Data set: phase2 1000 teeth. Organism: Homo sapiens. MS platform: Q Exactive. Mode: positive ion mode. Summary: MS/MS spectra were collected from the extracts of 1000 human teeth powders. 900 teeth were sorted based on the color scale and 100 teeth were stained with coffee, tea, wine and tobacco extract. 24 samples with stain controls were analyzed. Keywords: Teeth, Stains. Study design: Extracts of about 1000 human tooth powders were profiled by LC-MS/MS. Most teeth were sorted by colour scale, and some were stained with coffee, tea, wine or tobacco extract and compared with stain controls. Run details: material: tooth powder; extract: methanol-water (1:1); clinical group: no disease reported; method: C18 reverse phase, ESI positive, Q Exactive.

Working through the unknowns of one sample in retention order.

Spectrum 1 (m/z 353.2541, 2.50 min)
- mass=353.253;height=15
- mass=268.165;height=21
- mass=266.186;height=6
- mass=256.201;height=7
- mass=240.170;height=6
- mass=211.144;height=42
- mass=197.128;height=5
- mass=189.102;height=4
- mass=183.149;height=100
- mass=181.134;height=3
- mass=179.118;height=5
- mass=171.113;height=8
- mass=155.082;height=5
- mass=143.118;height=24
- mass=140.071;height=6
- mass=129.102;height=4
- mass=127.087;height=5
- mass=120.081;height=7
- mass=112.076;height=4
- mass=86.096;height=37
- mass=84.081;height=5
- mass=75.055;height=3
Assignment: Formula candidates: C18H33N4O3+ 0.90. The first would be C18H32N4O3 as [M+H]+. If C18H33N4O3+: main product ions: 268.165 C13H22N3O3+, 266.186 C14H24N3O2+, 256.201 C13H26N3O2+, 240.170 C12H22N3O2+, 211.144 C11H19N2O2+, 197.128 C10H17N2O2+, 189.102 C11H13N2O+, 183.149 C10H19N2O+, 179.118 C10H15N2O+, 171.113 C8H15N2O2+, 155.082 C7H11N2O2+, 143.118 C7H15N2O+, 140.071 C7H10NO2+, 127.087 C6H11N2O+, 120.081 C8H10N+, 86.096 C5H12N+, 84.081 C5H10N+. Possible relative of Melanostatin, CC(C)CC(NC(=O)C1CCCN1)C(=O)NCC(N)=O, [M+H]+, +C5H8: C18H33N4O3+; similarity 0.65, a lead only.

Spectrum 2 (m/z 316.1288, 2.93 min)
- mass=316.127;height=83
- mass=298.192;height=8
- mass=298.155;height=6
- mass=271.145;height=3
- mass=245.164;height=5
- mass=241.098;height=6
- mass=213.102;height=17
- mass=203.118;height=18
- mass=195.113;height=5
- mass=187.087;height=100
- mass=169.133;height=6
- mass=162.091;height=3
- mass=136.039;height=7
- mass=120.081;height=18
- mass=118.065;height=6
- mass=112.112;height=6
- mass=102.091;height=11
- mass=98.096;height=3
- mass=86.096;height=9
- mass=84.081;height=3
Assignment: C16H18N3O4+; most likely C16H17N3O4 as [M+H]+. No structure assigned.
Peaks:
- 316.127: C16H18N3O4+ precursor
- 241.098: C14H13N2O2+
- 213.102: C13H13N2O+
- 203.118: C12H15N2O+
- 195.113: C10H15N2O2+
- 187.087: C11H11N2O+
- 136.039: C7H6NO2+
- 120.081: C8H10N+
- 118.065: C8H8N+
- 102.091: C5H12NO+
- 86.096: C5H12N+

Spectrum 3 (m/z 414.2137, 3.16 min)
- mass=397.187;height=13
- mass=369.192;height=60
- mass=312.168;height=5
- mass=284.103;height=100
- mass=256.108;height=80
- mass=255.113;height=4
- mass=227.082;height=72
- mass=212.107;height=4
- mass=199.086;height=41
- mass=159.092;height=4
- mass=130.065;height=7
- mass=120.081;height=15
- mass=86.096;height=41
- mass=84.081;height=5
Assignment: Neutral losses: NH3 to 397.187, CH3NO to 369.192. Small ions: 130.065 C9H8N+, 120.081 C8H10N+, 86.096 C5H12N+. Commonly read as 86.096 (leucine or isoleucine immonium), though other structures fit.

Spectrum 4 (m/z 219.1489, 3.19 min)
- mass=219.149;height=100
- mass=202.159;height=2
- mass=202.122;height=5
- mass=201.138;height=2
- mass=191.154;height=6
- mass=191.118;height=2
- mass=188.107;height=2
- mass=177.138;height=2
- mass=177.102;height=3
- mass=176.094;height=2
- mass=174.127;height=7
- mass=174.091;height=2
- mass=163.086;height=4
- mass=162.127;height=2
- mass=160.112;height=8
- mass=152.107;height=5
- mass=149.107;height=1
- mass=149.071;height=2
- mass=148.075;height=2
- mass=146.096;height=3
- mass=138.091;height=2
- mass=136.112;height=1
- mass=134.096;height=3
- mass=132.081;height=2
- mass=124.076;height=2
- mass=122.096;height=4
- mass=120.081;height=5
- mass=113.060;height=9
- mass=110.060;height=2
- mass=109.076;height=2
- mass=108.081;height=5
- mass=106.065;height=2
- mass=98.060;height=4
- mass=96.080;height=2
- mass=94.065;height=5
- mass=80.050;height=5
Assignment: C13H19N2O+; most likely C13H18N2O as [M+H]+. No structure assigned.
Peaks:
- 219.149: C13H19N2O+ precursor
- 202.122: C13H16NO+
- 201.138: C13H17N2+
- 191.154: C12H19N2+
- 191.118: C11H15N2O+
- 188.107: C12H14NO+
- 177.138: C11H17N2+
- 177.102: C10H13N2O+
- 176.094: C10H12N2O+•
- 174.127: C12H16N+
- 174.091: C11H12NO+
- 163.086: C9H11N2O+
- 162.127: C11H16N+
- 160.112: C11H14N+
- 152.107: C9H14NO+
- 149.107: C9H13N2+
- 149.071: C8H9N2O+
- 148.075: C9H10NO+
- 146.096: C10H12N+
- 138.091: C8H12NO+
- 136.112: C9H14N+
- 134.096: C9H12N+
- 132.081: C9H10N+
- 124.076: C7H10NO+
- 122.096: C8H12N+
- 120.081: C8H10N+
- 110.060: C6H8NO+
- 109.076: C6H9N2+
- 108.081: C7H10N+
- 106.065: C7H8N+
- 98.060: C5H8NO+
- 96.080: C6H10N+
- 94.065: C6H8N+
- 80.050: C5H6N+

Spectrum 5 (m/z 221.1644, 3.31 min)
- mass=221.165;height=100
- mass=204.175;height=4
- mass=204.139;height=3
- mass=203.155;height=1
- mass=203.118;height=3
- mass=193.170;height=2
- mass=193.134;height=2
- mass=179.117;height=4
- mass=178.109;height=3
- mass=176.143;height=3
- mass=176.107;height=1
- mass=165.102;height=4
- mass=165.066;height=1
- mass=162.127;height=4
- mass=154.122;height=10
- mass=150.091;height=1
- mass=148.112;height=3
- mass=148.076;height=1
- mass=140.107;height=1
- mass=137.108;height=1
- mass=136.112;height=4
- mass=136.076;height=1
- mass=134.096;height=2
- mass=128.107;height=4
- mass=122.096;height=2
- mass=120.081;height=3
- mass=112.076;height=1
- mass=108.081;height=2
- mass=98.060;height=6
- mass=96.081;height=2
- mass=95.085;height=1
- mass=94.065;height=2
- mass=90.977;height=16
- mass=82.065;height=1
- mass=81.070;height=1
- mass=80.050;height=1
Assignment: The ion is C13H21N2O+. Another ion of the same compound would help confirm this.
Peaks:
- 221.165: C13H21N2O+ precursor
- 204.139: C13H18NO+
- 193.170: C12H21N2+
- 193.134: C11H17N2O+
- 179.117: C10H15N2O+
- 178.109: C10H14N2O+•
- 176.143: C12H18N+
- 176.107: C11H14NO+
- 165.102: C9H13N2O+
- 162.127: C11H16N+
- 154.122: C9H16NO+
- 150.091: C9H12NO+
- 148.112: C10H14N+
- 148.076: C9H10NO+
- 140.107: C8H14NO+
- 137.108: C8H13N2+
- 136.112: C9H14N+
- 136.076: C8H10NO+
- 134.096: C9H12N+
- 128.107: C7H14NO+
- 122.096: C8H12N+
- 120.081: C8H10N+
- 112.076: C6H10NO+
- 108.081: C7H10N+
- 98.060: C5H8NO+
- 96.081: C6H10N+
- 95.085: C7H11+
- 94.065: C6H8N+
- 82.065: C5H8N+
- 81.070: C6H9+
- 80.050: C5H6N+
